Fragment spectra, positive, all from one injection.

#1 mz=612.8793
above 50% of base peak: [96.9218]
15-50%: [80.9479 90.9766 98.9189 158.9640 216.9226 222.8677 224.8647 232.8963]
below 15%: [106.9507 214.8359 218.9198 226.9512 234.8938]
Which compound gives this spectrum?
Reads as inorganic or metal-containing ion. (p = 0.80). It comes off at 35 s.

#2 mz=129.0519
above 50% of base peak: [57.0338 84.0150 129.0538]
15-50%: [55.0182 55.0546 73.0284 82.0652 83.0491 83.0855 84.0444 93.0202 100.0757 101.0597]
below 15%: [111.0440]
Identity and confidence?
Fragments with one fitting formula: 84.0444 C4H6NO+, 73.0284 C3H5O2+, 57.0338 C3H5O+, 55.0182 C3H3O+. Possible markers: 84.0444 (glutamate or glutamine fragment). It comes off at 45 s.

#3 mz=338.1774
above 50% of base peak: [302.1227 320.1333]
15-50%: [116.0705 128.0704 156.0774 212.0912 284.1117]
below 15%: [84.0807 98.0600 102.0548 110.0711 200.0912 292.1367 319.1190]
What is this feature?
Losses from the precursor: C2H6O to 292.1367. Fragments with one fitting formula: 128.0704 C6H10NO2+, 116.0705 C5H10NO2+, 110.0711 C5H8N3+, 102.0548 C4H8NO2+, 98.0600 C5H8NO+, 84.0807 C5H10N+. It comes off at 41 s.

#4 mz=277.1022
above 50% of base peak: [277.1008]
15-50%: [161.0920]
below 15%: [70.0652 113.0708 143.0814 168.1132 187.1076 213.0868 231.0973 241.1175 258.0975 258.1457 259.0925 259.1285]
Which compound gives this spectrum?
Losses from the precursor: H2O to 259.0925, CH2O2 to 231.0973, CH2O2 + H2O to 213.0868. Fragments with one fitting formula: 161.0920 C6H13N2O3+, 143.0814 C6H11N2O2+, 113.0708 C5H9N2O+, 70.0652 C4H8N+. It comes off at 40 s.

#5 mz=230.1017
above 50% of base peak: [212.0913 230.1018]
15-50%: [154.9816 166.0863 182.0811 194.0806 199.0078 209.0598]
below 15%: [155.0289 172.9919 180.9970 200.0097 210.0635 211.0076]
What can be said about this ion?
Likely formula C10H15NO5 ([M+H]+, ion C10H16NO5+). This scan alone may not settle the call. (p = 0.75). It comes off at 40 s.
Annotated peaks: 230.1018 C10H16NO5+ (precursor); 212.0913 C10H14NO4+ loss of H2O; 194.0806 C10H12NO3+ loss of 2 H2O; 182.0811 C9H12NO3+ loss of CH4O2; 166.0863 C9H12NO2+ loss of CH2O2 + H2O

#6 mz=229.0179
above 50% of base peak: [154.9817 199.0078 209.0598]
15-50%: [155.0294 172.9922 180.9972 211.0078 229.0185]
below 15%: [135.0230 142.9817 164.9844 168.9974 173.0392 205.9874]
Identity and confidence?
Losses from the precursor: H2O to 211.0078, CH2O to 199.0078. It comes off at 45 s.

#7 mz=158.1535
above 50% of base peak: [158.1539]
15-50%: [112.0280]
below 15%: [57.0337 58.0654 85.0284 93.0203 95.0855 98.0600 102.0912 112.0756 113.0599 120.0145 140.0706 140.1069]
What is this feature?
Tentative composition C9H20NO+. It comes off at 43 s.

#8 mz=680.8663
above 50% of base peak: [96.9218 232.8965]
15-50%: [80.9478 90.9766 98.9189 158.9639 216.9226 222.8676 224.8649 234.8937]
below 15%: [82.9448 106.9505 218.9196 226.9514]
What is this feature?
Reads as inorganic or metal-containing ion. (p = 0.80). It comes off at 35 s.

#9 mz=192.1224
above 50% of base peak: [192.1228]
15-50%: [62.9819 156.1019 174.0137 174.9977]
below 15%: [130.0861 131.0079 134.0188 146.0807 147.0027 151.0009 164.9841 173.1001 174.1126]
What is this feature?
Likely formula C8H17NO4 ([M+H]+, ion C8H18NO4+). It comes off at 38 s.

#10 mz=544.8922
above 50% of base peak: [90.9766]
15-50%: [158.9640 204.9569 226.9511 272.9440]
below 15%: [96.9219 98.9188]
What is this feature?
Reads as inorganic or metal-containing ion. (p = 0.80). It comes off at 35 s.

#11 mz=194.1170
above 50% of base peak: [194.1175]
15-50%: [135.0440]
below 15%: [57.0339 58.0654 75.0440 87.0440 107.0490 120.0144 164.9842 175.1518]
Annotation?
[M]+ of C11H16NO2; a weak lead is (4-carboxyphenyl)methyl-trimethylazanium, C[N+](C)(C)Cc1ccc(C(=O)O)cc1 or something close to it. (p = 0.52). It comes off at 43 s.
Candidates for C11H16NO2 [M]+, with the chance of each: 0.49 (4-carboxyphenyl)methyl-trimethylazanium, C[N+](C)(C)Cc1ccc(C(=O)O)cc1; 0.06 (3-carboxyphenyl)methyl-trimethylazanium, C[N+](C)(C)Cc1cccc(C(=O)O)c1; 0.45 none of these
Annotated peaks: 194.1175 C11H16NO2+ (precursor); 135.0440 C8H7O2+ loss of C3H9N; 75.0440 C3H7O2+ loss of C8H9N; 58.0654 C3H8N+ loss of C8H8O2; 57.0339 C3H5O+ loss of C8H11NO

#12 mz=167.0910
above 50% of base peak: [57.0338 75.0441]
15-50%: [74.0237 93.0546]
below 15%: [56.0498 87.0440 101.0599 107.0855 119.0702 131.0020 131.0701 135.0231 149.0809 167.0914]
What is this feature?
[M+H]+ of C6H14O5, probably Diglycerol, OCC(O)COCC(O)CO. Class: Glycerolipids. (p = 0.75). It comes off at 47 s.
Candidates for C6H14O5 [M+H]+, with the chance of each: 0.75 Diglycerol, OCC(O)COCC(O)CO; 0.25 none of these
Annotated peaks: 167.0914 C6H15O5+ (precursor); 149.0809 C6H13O4+ loss of H2O; 131.0701 C6H11O3+ loss of 2 H2O; 119.0702 C5H11O3+ loss of CH4O2; 101.0599 C5H9O2+ loss of CH6O3; 93.0546 C3H9O3+ loss of C3H6O2; 87.0440 C4H7O2+ loss of C2H8O3; 75.0441 C3H7O2+ loss of C3H8O3; 57.0338 C3H5O+ loss of C3H10O4

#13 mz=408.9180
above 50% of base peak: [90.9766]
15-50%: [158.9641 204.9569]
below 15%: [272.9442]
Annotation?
Reads as inorganic or metal-containing ion. (p = 0.80). It comes off at 35 s.

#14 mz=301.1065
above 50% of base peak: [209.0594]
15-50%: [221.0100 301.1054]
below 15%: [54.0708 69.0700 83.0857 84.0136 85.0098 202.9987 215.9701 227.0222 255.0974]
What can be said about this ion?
Fragments with one fitting formula: 83.0857 C6H11+, 69.0700 C5H9+. It comes off at 47 s.

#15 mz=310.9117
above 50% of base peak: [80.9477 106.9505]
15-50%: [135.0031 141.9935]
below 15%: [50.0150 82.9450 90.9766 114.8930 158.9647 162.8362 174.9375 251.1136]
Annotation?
Reads as inorganic or metal-containing ion. (p = 0.80). It comes off at 36 s.

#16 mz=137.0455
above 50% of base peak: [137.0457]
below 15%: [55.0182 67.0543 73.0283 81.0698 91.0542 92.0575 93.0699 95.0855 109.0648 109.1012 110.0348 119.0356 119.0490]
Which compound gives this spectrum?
Ion formula C5H5N4O+; adduct and structure open. It comes off at 45 s.

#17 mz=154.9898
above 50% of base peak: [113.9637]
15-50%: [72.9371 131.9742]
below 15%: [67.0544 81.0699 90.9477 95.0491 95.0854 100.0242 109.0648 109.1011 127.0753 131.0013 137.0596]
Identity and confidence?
Reads as inorganic or metal-containing ion. (p = 0.80). It comes off at 46 s.

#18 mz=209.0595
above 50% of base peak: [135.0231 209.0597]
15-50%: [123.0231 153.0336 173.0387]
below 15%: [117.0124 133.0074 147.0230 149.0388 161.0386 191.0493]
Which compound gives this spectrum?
Probably not a sample metabolite as such: calcium adduct ion, CaC8H13N2O2+. This scan alone may not settle the call. (p = 0.69). It comes off at 40 s.

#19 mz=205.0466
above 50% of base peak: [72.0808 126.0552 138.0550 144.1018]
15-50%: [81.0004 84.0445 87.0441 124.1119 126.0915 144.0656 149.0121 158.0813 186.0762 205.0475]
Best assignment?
Tentative composition C6H14KO5+. This ion alone may not settle the call. Some main peaks are unassigned, so the spectrum may be mixed. It comes off at 43 s.

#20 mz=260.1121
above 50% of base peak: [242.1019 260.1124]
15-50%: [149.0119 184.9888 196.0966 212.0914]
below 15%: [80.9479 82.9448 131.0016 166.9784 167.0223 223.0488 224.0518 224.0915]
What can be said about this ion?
Likely formula C11H17NO6 ([M+H]+, ion C11H18NO6+). Class: Carboxylic acids and derivatives. This scan alone may not settle the call. (p = 0.89). It comes off at 39 s.
Annotated peaks: 260.1124 C11H18NO6+ (precursor); 242.1019 C11H16NO5+ loss of H2O; 224.0915 C11H14NO4+ loss of 2 H2O; 212.0914 C10H14NO4+ loss of CH4O2; 196.0966 C10H14NO3+ loss of CH2O2 + H2O

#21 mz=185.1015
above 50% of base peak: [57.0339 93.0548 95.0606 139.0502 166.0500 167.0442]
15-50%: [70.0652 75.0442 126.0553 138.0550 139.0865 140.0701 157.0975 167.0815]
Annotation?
The ion at 93.0548 would be the monomer if this is a proton-bound dimer. Fragments with one fitting formula: 139.0865 C7H11N2O+, 139.0502 C6H7N2O2+, 138.0550 C7H8NO2+, 93.0548 C3H9O3+, 70.0652 C4H8N+, 57.0339 C3H5O+. Possible markers: 70.0652 (proline immonium). It comes off at 41 s.

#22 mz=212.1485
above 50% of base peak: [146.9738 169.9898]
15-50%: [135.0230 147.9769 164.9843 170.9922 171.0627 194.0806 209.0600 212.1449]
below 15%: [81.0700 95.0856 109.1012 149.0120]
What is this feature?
Tentative composition C8H22NO5+. This ion alone may not settle the call. Some main peaks are unassigned, so the spectrum may be mixed. It comes off at 48 s.

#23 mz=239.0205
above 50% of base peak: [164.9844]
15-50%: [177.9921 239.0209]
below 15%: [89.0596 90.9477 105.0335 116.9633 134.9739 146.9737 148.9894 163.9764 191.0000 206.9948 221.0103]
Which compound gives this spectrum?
Probably not a sample metabolite as such: iron adduct ion, FeC6H15O6+. (p = 0.93). It comes off at 44 s.

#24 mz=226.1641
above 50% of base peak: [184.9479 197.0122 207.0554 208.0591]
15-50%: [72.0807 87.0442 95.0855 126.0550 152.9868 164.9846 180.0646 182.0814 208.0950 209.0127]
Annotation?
Fragments with one fitting formula: 95.0855 C7H11+, 72.0807 C4H10N+. It comes off at 45 s.

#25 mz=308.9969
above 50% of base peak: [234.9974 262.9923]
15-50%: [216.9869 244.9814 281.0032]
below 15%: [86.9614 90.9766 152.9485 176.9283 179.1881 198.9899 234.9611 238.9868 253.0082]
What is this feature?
Losses from the precursor: CO to 281.0032, CH2O2 to 262.9923, CH2O2 + H2O to 244.9814, C2H2O3 to 234.9974. Formula candidates: C7H11NaO10P+, score 0.62; C14H10ClO4S+, score 0.32. If right, neutral C7H11O10P, [M+Na]+. Assuming C7H11NaO10P+: fragments: 281.0032 C6H11NaO9P+, 262.9923 C6H9NaO8P+, 253.0082 C5H11NaO8P+, 244.9814 C6H7NaO7P+, 234.9974 C5H9NaO7P+, 234.9611 C4H5NaO8P+, 216.9869 C5H7NaO6P+. It comes off at 34 s.

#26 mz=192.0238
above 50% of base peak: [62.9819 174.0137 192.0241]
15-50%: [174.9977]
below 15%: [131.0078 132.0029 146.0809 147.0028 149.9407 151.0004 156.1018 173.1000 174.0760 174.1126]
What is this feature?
Losses from the precursor: NH3 to 174.9977, H2O to 174.0137, CH3NO to 147.0028, C5H7NO3 to 62.9819. It comes off at 39 s.

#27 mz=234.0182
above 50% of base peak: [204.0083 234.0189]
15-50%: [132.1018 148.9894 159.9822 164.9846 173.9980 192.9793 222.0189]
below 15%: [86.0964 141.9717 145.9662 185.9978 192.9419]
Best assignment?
Probably not a sample metabolite as such: iron adduct ion, FeC7H14O5+. (p = 0.87). It comes off at 46 s.

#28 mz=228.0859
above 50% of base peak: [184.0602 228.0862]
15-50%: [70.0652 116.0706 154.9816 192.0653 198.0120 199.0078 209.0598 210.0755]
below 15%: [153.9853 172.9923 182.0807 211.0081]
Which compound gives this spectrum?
Likely formula C10H13NO5 ([M+H]+, ion C10H14NO5+). (p = 0.85). It comes off at 43 s.
Annotated peaks: 228.0862 C10H14NO5+ (precursor); 210.0755 C10H12NO4+ loss of H2O; 192.0653 C10H10NO3+ loss of 2 H2O; 184.0602 C8H10NO4+ loss of C2H4O; 182.0807 C9H12NO3+ loss of CH2O2; 116.0706 C5H10NO2+ loss of C5H4O3; 70.0652 C4H8N+ loss of C6H6O5

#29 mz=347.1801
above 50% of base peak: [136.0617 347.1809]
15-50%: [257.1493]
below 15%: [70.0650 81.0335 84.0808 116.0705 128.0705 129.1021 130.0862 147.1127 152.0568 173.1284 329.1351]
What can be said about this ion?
Fragments with one fitting formula: 173.1284 C8H17N2O2+, 147.1127 C6H15N2O2+, 136.0617 C5H6N5+, 130.0862 C6H12NO2+, 129.1021 C6H13N2O+, 128.0705 C6H10NO2+, 116.0705 C5H10NO2+, 84.0808 C5H10N+, 81.0335 C5H5O+, 70.0650 C4H8N+. Possible markers: 136.0617 (protonated adenine), 84.0808 (lysine or pipecolate immonium). It comes off at 41 s.

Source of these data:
Organism or sample type: Ovis aries
Acquired on: Q Exactive
Study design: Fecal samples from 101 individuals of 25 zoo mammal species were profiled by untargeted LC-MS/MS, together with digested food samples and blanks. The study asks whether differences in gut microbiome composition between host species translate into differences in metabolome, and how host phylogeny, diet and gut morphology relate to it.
Method: LC-MS/MS, Q Exactive, DDA
Extract: 50% methanol
Material: feces
Study: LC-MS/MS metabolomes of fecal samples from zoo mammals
Tags: Feces
Repository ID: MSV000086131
